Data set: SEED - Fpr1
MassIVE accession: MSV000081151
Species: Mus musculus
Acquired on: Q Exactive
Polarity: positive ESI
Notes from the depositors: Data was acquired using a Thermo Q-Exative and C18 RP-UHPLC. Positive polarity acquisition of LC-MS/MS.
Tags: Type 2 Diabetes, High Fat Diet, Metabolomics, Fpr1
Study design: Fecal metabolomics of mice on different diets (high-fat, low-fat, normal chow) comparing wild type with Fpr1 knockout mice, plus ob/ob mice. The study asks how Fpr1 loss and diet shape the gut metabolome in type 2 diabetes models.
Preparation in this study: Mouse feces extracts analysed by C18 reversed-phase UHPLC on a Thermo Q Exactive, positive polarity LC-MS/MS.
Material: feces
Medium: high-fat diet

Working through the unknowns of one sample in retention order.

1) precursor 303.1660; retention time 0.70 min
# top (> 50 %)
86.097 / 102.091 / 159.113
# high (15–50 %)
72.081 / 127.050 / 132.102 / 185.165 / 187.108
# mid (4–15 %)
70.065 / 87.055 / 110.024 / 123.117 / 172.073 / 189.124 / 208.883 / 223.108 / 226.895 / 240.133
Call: Likely formula C12H22N4O5 ([M+H]+, ion C12H23N4O5+). A better scan would help confirm this.
Peak assignments: 70.065 = C4H8N+; 72.081 = C4H10N+; 86.097 = C5H12N+; 87.055 = C3H7N2O+; 102.091 = C5H12NO+; 110.024 = C5H4NO2+ (C7H19N3O3 lost); 123.117 = C9H15+ (C3H8N4O5 lost); 127.050 = C5H7N2O2+ (C7H16N2O3 lost); 132.102 = C6H14NO2+ (C6H9N3O3 lost); 159.113 = C7H15N2O2+ (C5H8N2O3 lost); 185.165 = C10H21N2O+ (C2H2N2O4 lost); 187.108 = C8H15N2O3+ (C4H8N2O2 lost); 189.124 = C8H17N2O3+ (C4H6N2O2 lost); 223.108 = C11H15N2O3+ (CH8N2O2 lost)
Structure candidates for C12H22N4O5 [M+H]+, most likely first: Asn-Gly-Ile, CCC(C)C(NC(=O)CNC(=O)C(N)CC(N)=O)C(=O)O (0.09); Asn-Gly-Leu, CC(C)CC(NC(=O)CNC(=O)C(N)CC(N)=O)C(=O)O (0.05); something else (0.86)

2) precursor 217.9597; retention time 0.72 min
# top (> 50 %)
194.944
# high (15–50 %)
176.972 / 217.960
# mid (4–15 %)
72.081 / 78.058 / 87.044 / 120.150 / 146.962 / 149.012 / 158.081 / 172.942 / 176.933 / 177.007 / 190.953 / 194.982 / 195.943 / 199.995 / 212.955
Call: Reads as inorganic or metal-containing ion.

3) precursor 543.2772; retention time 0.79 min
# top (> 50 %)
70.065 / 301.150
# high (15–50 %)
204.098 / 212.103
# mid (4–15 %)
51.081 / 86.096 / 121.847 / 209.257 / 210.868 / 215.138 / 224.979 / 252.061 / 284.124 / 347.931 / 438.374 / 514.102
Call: Likely formula C23H38N6O9 ([M+H]+, ion C23H39N6O9+).
Peak assignments: 70.065 = C4H8N+; 86.096 = C5H12N+; 204.098 = C7H14N3O4+; 212.103 = C9H14N3O3+; 215.138 = C10H19N2O3+; 252.061 = C10H10N3O5+; 284.124 = C12H18N3O5+
